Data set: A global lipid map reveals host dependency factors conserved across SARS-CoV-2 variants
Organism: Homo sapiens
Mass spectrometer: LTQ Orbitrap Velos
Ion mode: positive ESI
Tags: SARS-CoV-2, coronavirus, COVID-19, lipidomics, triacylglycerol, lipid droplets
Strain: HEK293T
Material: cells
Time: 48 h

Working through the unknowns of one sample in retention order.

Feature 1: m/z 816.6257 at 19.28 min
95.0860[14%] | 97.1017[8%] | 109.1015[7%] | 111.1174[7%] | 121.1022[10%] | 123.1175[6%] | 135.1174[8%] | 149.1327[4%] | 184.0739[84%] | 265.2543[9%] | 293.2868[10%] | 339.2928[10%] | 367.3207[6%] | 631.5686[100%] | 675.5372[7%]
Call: By mass alone: 135.1174 C10H15+, 123.1175 C9H15+, 121.1022 C9H13+, 111.1174 C8H15+, 109.1015 C8H13+, 97.1017 C7H13+, 95.0860 C7H11+.

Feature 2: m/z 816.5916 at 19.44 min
184.0395[100%] [C11H6NO2+] | 550.3818[12%] [C32H55O5P+•] | 631.6198[94%] [C46H79+] | 675.5701[7%] | 758.6921[5%]
Call: Best ion formula, uncertain: C48H83NO7P+. A better scan would help confirm this. (p = 0.73)

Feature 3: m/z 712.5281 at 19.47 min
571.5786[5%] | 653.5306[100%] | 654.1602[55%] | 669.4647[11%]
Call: Ion formula C38H76NNaO7P+; adduct and structure open. A better scan would help confirm this.
